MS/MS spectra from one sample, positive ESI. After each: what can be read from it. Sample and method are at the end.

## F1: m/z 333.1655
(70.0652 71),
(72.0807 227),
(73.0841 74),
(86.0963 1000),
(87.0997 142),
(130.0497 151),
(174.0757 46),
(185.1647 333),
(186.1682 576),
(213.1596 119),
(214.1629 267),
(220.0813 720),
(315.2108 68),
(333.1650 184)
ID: Ion formula probably C14H25N2O7+. A better scan would help confirm this. Retention time: 7.9 min.
Peaks:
- 333.1650 = precursor
- 220.0813 = C8H14NO6+
- 213.1596 = C11H21N2O2+
- 185.1647 = C10H21N2O+
- 174.0757 = C7H12NO4+
- 130.0497 = C5H8NO3+
- 86.0963 = C5H12N+
- 72.0807 = C4H10N+
- 70.0652 = C4H8N+

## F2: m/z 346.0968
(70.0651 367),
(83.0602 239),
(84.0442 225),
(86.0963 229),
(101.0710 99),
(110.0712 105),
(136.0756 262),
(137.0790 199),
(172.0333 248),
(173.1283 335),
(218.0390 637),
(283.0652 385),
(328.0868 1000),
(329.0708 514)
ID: Neutral losses: NH3 to 329.0708, H2O to 328.0868. Low-mass fragments fit 136.0756 C8H10NO+, 110.0712 C5H8N3+, 101.0710 C4H9N2O+, 86.0963 C5H12N+, 84.0442 C4H6NO+, 83.0602 C4H7N2+, 70.0651 C4H8N+. Candidate ion formulas, none certain: C9H17N5NaO8+ 0.08. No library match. Retention time: 7.9 min.

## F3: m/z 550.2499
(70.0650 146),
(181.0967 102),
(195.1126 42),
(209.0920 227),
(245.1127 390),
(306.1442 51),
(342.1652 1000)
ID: Low-mass fragments fit 70.0650 C4H8N+. Formula: undetermined. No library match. Retention time: 8.0 min.

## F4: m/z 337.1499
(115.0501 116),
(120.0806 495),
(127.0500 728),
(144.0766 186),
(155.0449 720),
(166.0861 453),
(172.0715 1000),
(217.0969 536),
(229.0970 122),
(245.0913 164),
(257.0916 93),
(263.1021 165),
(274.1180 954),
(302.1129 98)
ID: Tentatively Gly-Asn-Phe, NCC(=O)NC(CC(N)=O)C(=O)NC(Cc1ccccc1)C(=O)O or a related isomer (C15H20N4O5, [M+H]+). Class: Carboxylic acids and derivatives. Retention time: 8.0 min.
Ranked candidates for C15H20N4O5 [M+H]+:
- Gly-Asn-Phe, NCC(=O)NC(CC(N)=O)C(=O)NC(Cc1ccccc1)C(=O)O: 0.66
- other: 0.34
Peaks:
- 302.1129 = C15H16N3O4+ loss of H2O + NH3
- 274.1180 = C14H16N3O3+ loss of CH5NO2
- 263.1021 = C13H15N2O4+ loss of C2H6N2O
- 257.0916 = C14H13N2O3+ loss of CH8N2O2
- 245.0913 = C13H13N2O3+ loss of C2H8N2O2
- 229.0970 = C13H13N2O2+
- 217.0969 = C12H13N2O2+
- 172.0715 = C6H10N3O3+
- 166.0861 = C9H12NO2+
- 155.0449 = C6H7N2O3+
- 144.0766 = C5H10N3O2+
- 127.0500 = C5H7N2O2+
- 120.0806 = C8H10N+
- 115.0501 = C4H7N2O2+

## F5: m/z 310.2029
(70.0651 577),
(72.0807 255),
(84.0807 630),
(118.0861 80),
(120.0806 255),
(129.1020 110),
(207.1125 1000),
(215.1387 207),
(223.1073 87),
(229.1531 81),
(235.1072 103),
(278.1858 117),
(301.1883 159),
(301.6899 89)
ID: Low-mass fragments fit 120.0806 C8H10N+, 118.0861 C5H12NO2+, 84.0807 C5H10N+, 72.0807 C4H10N+, 70.0651 C4H8N+. Formula: undetermined. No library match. Retention time: 8.0 min.

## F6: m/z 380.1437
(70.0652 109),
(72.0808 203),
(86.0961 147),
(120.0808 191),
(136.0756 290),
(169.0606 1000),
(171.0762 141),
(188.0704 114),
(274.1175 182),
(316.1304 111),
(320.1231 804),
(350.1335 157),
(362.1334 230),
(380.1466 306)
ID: Ion formula probably C15H23N3NaO7+. This ion alone may not settle the call. Retention time: 8.0 min.
Peaks:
- 380.1466 = precursor
- 320.1231 = C15H18N3O5+ loss of H5NaO2
- 274.1175 = C14H16N3O3+
- 188.0704 = C11H10NO2+
- 171.0762 = C7H11N2O3+
- 169.0606 = C7H9N2O3+
- 136.0756 = C8H10NO+
- 120.0808 = C8H10N+
- 86.0961 = C5H12N+
- 72.0808 = C4H10N+
- 70.0652 = C4H8N+

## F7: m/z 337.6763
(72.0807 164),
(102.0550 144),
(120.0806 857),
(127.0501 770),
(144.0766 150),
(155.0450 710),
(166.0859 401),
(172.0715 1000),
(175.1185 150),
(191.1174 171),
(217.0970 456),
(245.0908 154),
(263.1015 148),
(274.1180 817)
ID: Low-mass fragments fit 127.0501 C5H7N2O2+, 120.0806 C8H10N+, 102.0550 C4H8NO2+, 72.0807 C4H10N+. Formula: undetermined. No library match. Retention time: 8.0 min.

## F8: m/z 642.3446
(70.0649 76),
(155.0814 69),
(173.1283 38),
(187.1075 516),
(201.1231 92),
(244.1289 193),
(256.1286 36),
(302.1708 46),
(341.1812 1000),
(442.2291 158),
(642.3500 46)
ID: Ion C28H48N7O10+, likely [M+H]+ of C28H47N7O10; structure open. Class: Polypeptides. Retention time: 8.0 min.
Ranked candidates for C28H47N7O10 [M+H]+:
- CC(NC(=O)C1CCCN1C(=O)CNC(=O)C1CCCN1C(=O)C(NC(=O)C(NC(=O)C(N)C(C)O)C(C)C)C(C)O)C(=O)O (in silico): 0.14
- other: 0.86
Peaks:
- 642.3500 = precursor
- 442.2291 = C19H32N5O7+
- 302.1708 = C13H24N3O5+
- 244.1289 = C10H18N3O4+
- 201.1231 = C9H17N2O3+
- 187.1075 = C8H15N2O3+
- 155.0814 = C7H11N2O2+
- 70.0649 = C4H8N+

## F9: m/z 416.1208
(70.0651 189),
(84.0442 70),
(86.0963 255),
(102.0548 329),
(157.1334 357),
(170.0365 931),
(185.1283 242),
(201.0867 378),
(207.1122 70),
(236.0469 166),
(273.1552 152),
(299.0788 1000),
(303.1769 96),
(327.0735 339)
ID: Ion C17H23ClN3O7+, likely [M+H]+ of C17H22ClN3O7; structure open. Retention time: 8.0 min.
Ranked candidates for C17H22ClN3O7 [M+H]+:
- CC(NC(=O)C(CCC(=O)O)NC(=O)C(N)Cc1ccc(O)c(Cl)c1)C(=O)O (in silico): 0.08
- CC(NC(=O)C(Cc1ccc(O)c(Cl)c1)NC(=O)C(N)CCC(=O)O)C(=O)O (in silico): 0.07
- other: 0.85
Peaks:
- 327.0735 = C14H16ClN2O5+ loss of C3H7NO2
- 299.0788 = C13H16ClN2O4+
- 236.0469 = C12H11ClNO2+
- 207.1122 = C11H15N2O2+
- 201.0867 = C8H13N2O4+
- 185.1283 = C9H17N2O2+
- 170.0365 = C8H9ClNO+
- 157.1334 = C8H17N2O+
- 102.0548 = C4H8NO2+
- 86.0963 = C5H12N+
- 84.0442 = C4H6NO+
- 70.0651 = C4H8N+

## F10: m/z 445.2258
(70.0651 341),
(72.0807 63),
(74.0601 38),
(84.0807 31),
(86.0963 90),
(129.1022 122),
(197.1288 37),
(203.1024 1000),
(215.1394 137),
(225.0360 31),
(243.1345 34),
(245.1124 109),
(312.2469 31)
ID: Ion C19H33N4O8+, likely [M+H]+ of C19H32N4O8; structure open. Retention time: 8.0 min.
Peaks:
- 245.1124 = C10H17N2O5+
- 215.1394 = C10H19N2O3+
- 203.1024 = C8H15N2O4+
- 129.1022 = C6H13N2O+
- 86.0963 = C5H12N+
- 72.0807 = C4H10N+
- 70.0651 = C4H8N+

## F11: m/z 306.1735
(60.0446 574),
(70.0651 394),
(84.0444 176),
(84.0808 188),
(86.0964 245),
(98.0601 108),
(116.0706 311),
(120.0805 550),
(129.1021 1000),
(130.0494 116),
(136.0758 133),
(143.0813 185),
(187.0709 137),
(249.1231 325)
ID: Low-mass fragments fit 130.0494 C5H8NO3+, 120.0805 C8H10N+, 116.0706 C5H10NO2+, 98.0601 C5H8NO+, 86.0964 C5H12N+, 84.0808 C5H10N+, 84.0444 C4H6NO+, 70.0651 C4H8N+, 60.0446 C2H6NO+. Formula: undetermined. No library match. Retention time: 8.0 min.

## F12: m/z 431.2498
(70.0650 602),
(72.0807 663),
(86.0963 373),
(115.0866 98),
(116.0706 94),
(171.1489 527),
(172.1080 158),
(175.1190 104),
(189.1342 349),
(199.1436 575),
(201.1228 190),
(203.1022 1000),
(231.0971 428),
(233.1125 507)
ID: Ion C19H35N4O7+, likely [M+H]+ of C19H34N4O7; structure open. A better scan would help confirm this. Retention time: 8.0 min.
Ranked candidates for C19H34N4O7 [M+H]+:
- CC(C)C(N)C(=O)NC(C(=O)NC(CC(=O)O)C(=O)NC(C(=O)O)C(C)C)C(C)C (in silico): 0.11
- other: 0.89
Peaks:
- 233.1125 = C9H17N2O5+
- 231.0971 = C9H15N2O5+
- 203.1022 = C8H15N2O4+
- 201.1228 = C9H17N2O3+
- 199.1436 = C10H19N2O2+
- 189.1342 = C7H17N4O2+
- 175.1190 = C6H15N4O2+
- 172.1080 = C7H14N3O2+
- 171.1489 = C9H19N2O+
- 116.0706 = C5H10NO2+
- 115.0866 = C5H11N2O+
- 86.0963 = C5H12N+
- 72.0807 = C4H10N+
- 70.0650 = C4H8N+

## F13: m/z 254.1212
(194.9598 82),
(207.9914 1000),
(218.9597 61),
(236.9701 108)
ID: Ion formula probably C12H17N2O4+. What was isolated is the M+1 isotope of that ion. Retention time: 8.1 min.

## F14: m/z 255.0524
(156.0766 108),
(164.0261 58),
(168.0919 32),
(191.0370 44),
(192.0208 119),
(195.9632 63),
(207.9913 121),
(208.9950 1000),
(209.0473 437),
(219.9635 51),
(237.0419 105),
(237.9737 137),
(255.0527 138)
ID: The ion is C11H12ClN2O3+. A better scan would help confirm this. Retention time: 8.1 min.

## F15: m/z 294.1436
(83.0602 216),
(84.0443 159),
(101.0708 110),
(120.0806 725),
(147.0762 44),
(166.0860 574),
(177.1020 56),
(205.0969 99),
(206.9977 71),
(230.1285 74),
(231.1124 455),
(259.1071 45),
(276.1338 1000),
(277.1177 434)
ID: Tentatively Gln-Phe, NC(=O)CCC(N)C(=O)NC(Cc1ccccc1)C(=O)O or a related isomer (C14H19N3O4, [M+H]+). Class: Carboxylic acids and derivatives. Retention time: 8.1 min.
Ranked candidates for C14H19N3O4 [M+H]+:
- Gln-Phe, NC(=O)CCC(N)C(=O)NC(Cc1ccccc1)C(=O)O: 0.68
- other: 0.32
Peaks:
- 277.1177 = C14H17N2O4+ loss of NH3
- 276.1338 = C14H18N3O3+ loss of H2O
- 259.1071 = C14H15N2O3+ loss of H2O + NH3
- 231.1124 = C13H15N2O2+ loss of CH5NO2
- 230.1285 = C13H16N3O+ loss of CH2O2 + H2O
- 205.0969 = C11H13N2O2+ loss of C3H7NO2
- 177.1020 = C10H13N2O+
- 166.0860 = C9H12NO2+
- 147.0762 = C5H11N2O3+
- 120.0806 = C8H10N+
- 101.0708 = C4H9N2O+
- 84.0443 = C4H6NO+
- 83.0602 = C4H7N2+

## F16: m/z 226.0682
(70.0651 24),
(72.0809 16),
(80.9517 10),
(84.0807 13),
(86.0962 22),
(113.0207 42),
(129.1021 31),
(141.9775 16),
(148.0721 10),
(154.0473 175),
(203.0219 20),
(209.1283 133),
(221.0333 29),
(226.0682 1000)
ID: Ion formula probably C8H13NNaO5+. This ion alone may not settle the call. Retention time: 8.1 min.
Peaks:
- 226.0682 = precursor
- 154.0473 = C5H9NNaO3+ loss of C3H4O2
- 113.0207 = C3H6NaO3+
- 86.0962 = C5H12N+
- 84.0807 = C5H10N+
- 72.0809 = C4H10N+
- 70.0651 = C4H8N+

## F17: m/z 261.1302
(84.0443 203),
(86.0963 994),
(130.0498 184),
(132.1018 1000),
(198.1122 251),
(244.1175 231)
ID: Low-mass fragments fit 132.1018 C6H14NO2+, 86.0963 C5H12N+, 84.0443 C4H6NO+. Formula: undetermined. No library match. Retention time: 8.2 min.

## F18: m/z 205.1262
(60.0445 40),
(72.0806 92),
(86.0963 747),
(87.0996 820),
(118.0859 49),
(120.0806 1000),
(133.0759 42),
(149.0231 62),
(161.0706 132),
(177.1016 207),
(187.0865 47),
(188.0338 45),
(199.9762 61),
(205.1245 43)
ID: Ion formula probably C9H18NO4+. What was isolated is the M+1 isotope of that ion. Retention time: 8.2 min.

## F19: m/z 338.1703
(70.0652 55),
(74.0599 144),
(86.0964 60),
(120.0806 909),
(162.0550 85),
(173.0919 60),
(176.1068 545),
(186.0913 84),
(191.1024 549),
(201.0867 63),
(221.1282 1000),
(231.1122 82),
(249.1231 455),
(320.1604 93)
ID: Tentatively Phe-Thr-Ala, CC(NC(=O)C(NC(=O)C(N)Cc1ccccc1)C(C)O)C(=O)O or a related isomer (C16H23N3O5, [M+H]+). Retention time: 8.2 min.
Ranked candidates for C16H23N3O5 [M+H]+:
- Phe-Thr-Ala, CC(NC(=O)C(NC(=O)C(N)Cc1ccccc1)C(C)O)C(=O)O: 0.64
- other: 0.36
Peaks:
- 320.1604 = C16H22N3O4+ loss of H2O
- 249.1231 = C13H17N2O3+ loss of C3H7NO2
- 231.1122 = C13H15N2O2+
- 221.1282 = C12H17N2O2+
- 201.0867 = C8H13N2O4+
- 191.1024 = C7H15N2O4+
- 186.0913 = C12H12NO+
- 176.1068 = C11H14NO+
- 173.0919 = C7H13N2O3+
- 162.0550 = C9H8NO2+
- 120.0806 = C8H10N+
- 86.0964 = C5H12N+
- 74.0599 = C3H8NO+
- 70.0652 = C4H8N+

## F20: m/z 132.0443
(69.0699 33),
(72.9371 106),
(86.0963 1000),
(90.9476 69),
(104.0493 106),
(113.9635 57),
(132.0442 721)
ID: The ion is C8H6NO+. Possibly formed in the source. Some main peaks are unassigned, so the spectrum may be mixed. Retention time: 8.2 min.

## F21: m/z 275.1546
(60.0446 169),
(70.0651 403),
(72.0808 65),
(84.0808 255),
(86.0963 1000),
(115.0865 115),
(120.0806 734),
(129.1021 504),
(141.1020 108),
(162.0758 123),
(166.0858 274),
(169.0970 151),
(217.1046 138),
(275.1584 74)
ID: Low-mass fragments fit 169.0970 C8H13N2O2+, 141.1020 C7H13N2O+, 129.1021 C6H13N2O+, 115.0865 C5H11N2O+, 86.0963 C5H12N+, 84.0808 C5H10N+, 72.0808 C4H10N+, 70.0651 C4H8N+, 60.0446 C2H6NO+. Formula: undetermined. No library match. Retention time: 8.2 min.

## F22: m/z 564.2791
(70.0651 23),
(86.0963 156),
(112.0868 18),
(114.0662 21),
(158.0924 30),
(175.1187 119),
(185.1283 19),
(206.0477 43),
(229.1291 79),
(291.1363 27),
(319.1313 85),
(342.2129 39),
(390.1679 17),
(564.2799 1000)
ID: Low-mass fragments fit 158.0924 C6H12N3O2+, 114.0662 C4H8N3O+, 112.0868 C5H10N3+, 86.0963 C5H12N+, 70.0651 C4H8N+. Formula: undetermined. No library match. Retention time: 8.2 min.

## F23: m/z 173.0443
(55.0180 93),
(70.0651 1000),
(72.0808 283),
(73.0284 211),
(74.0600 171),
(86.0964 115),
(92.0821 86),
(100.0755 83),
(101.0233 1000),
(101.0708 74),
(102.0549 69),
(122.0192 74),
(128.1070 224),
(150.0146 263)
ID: Low-mass fragments fit 101.0233 C4H5O3+, 73.0284 C3H5O2+, 55.0180 C3H3O+. Formula: undetermined. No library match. Retention time: 8.2 min.

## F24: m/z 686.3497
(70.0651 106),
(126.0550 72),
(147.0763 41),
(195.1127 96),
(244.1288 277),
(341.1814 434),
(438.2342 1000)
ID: Low-mass fragments fit 126.0550 C6H8NO2+, 70.0651 C4H8N+. Formula: undetermined. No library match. Retention time: 8.2 min.

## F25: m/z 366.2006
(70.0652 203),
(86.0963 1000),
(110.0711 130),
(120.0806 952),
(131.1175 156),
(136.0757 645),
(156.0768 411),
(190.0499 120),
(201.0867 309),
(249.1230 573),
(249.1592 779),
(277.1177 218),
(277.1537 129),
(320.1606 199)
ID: Low-mass fragments fit 156.0768 C6H10N3O2+, 136.0757 C8H10NO+, 131.1175 C6H15N2O+, 120.0806 C8H10N+, 110.0711 C5H8N3+, 86.0963 C5H12N+, 70.0652 C4H8N+. Candidate ion formulas, none certain: C18H28N3O5+ 0.11. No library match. Retention time: 8.2 min.

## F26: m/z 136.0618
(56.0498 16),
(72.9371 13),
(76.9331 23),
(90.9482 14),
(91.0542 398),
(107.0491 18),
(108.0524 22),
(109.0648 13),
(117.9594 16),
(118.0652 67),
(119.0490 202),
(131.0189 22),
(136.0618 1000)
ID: The ion is C5H6N5+. Retention time: 8.2 min.

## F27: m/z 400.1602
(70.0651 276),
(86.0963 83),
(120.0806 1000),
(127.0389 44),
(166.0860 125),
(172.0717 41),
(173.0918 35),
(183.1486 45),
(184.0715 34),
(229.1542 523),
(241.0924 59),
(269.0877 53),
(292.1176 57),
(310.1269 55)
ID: Low-mass fragments fit 120.0806 C8H10N+, 86.0963 C5H12N+, 70.0651 C4H8N+. Formula: undetermined. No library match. Retention time: 8.2 min.

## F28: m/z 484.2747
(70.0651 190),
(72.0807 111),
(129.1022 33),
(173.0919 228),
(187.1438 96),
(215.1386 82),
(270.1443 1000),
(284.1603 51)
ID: Ion C22H38N5O7+, likely [M+H]+ of C22H37N5O7; structure open. Class: Polypeptides. Retention time: 8.3 min.
Peaks:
- 284.1603 = C13H22N3O4+
- 270.1443 = C12H20N3O4+
- 215.1386 = C10H19N2O3+
- 187.1438 = C9H19N2O2+
- 173.0919 = C7H13N2O3+
- 72.0807 = C4H10N+
- 70.0651 = C4H8N+

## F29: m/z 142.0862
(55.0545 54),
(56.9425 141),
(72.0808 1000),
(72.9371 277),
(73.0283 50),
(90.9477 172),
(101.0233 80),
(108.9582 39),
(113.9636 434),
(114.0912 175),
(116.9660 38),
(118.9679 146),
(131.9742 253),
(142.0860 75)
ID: Ion formula probably C7H12NO2+. Retention time: 8.3 min.

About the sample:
Organism or sample type: Homo sapiens
Preparation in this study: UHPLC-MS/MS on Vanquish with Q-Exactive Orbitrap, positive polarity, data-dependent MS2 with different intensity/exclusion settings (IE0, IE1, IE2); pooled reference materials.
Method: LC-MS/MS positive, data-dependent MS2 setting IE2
Material: vaginal fluid
Data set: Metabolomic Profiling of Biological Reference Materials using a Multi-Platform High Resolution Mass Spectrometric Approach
Keywords: Metabolomics, Biofluid
